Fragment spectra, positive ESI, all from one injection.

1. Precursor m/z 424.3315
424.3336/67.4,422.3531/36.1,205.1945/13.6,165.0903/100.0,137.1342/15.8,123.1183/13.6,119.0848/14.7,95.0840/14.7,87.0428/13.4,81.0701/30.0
By mass alone: 119.0848 C9H11+, 81.0701 C6H9+. Formula: undetermined. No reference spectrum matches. Retention 8.7 min.

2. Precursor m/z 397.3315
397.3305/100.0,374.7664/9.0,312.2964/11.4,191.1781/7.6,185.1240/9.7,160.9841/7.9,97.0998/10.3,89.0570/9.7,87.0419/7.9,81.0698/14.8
Best ion formula, uncertain: C22H46NaO4+. This ion alone may not settle the call. Retention 8.0 min.

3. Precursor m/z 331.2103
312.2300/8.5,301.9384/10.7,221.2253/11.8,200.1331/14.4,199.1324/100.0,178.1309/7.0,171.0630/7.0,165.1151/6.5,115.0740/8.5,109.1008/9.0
By mass alone: 109.1008 C8H13+. Ranked ion formulas (unconfirmed): C17H31O6+ (31% of fragment height). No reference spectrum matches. Retention 7.1 min.

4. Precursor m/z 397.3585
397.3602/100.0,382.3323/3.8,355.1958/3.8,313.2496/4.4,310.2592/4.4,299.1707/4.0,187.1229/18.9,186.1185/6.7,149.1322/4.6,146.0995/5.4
Best ion formula, uncertain: C27H45N2+. Retention 10.1 min.

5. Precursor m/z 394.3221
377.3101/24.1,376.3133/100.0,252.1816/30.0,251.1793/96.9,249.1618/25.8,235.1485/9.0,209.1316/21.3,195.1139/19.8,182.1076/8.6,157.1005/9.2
Precursor loses H2O to 376.3133. By mass alone: 157.1005 C12H13+. Formula: undetermined. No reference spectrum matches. Retention 8.9 min.

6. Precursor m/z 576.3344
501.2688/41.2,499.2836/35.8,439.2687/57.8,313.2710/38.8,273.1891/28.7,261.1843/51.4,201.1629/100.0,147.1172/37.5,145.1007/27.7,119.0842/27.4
Best ion formula, uncertain: C32H50NO6S+. (p = 0.59). Retention 5.5 min.
Peak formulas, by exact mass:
  501.2688: C29H41O5S+ (C3H9NO lost)
  439.2687: C28H39O2S+
  273.1891: C15H29O2S+
  261.1843: C17H25O2+
  201.1629: C15H21+
  147.1172: C11H15+
  145.1007: C11H13+
Ranked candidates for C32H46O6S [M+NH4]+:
  COC(=O)CCC(C)C1CCC2C3CCC4CC(OS(=O)(=O)c5ccc(C)cc5)CCC4(C)C3CC(=O)C12C (14%)
  something else (86%)

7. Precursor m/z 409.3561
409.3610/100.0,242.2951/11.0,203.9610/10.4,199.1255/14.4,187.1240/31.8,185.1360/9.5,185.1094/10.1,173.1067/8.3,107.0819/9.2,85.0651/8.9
By mass alone: 173.1067 C11H13N2+, 85.0651 C5H9O+. Formula: undetermined. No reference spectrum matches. Retention 9.8 min.

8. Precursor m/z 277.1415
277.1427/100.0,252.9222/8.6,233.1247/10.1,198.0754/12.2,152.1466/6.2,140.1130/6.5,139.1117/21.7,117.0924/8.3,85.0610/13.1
Best ion formula, uncertain: C14H22NaO4+. This ion alone may not settle the call. Retention 4.5 min.

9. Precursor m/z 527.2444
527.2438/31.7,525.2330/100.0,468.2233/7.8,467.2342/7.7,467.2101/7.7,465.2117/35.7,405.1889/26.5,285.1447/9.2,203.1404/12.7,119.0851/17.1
Precursor loses C12H20O10 to 203.1404. By mass alone: 119.0851 C9H11+. Formula: undetermined. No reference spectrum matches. Retention 4.7 min.

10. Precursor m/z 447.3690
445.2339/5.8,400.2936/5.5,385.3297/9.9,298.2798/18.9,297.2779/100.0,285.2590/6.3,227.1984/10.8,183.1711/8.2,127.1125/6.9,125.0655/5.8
By mass alone: 127.1125 C8H15O+. Ranked ion formulas (unconfirmed): C25H51O6+ (31% of fragment height). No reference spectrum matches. Retention 7.9 min.

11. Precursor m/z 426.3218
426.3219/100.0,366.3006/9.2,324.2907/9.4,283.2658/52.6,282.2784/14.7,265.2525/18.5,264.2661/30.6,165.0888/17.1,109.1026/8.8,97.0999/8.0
Best ion formula, uncertain: C24H44NO5+. Retention 7.5 min.

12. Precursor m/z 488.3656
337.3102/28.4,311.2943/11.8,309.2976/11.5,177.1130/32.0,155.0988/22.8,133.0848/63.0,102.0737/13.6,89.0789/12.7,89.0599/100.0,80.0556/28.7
By mass alone: 89.0599 C4H9O2+. Often a marker: 89.0599 (polyethylene glycol unit); isomers are possible. Formula: undetermined. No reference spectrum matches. Retention 8.2 min.

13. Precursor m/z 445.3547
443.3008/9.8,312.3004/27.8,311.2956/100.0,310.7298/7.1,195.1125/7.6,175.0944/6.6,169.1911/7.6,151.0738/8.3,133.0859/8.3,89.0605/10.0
Best ion formula, uncertain: C25H49O6+. A better scan would help confirm this. (p = 0.68). Retention 8.5 min.
Peak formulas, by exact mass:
  311.2956: C20H39O2+

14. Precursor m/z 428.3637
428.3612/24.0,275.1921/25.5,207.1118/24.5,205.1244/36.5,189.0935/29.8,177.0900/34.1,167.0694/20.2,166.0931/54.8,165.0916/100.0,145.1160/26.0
Formula: undetermined. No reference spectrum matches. Retention 9.3 min.

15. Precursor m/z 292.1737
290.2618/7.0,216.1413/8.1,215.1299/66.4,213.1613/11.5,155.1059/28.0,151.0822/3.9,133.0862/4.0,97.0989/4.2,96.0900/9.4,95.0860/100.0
Ion C13H26NO6+, likely [M+NH4]+ of C13H22O6; structure open. This ion alone may not settle the call. (p = 0.80). Retention 4.3 min.
Peak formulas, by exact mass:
  155.1059: C9H15O2+
  95.0860: C7H11+

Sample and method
Sample origin: Homo sapiens
Instrument: maXis impact HD
Extract: 90% ethanol-water
Method: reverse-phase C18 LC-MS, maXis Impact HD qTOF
Material: stool (fecal swab)
Study: American Gut Phase 1 - Metabolomics
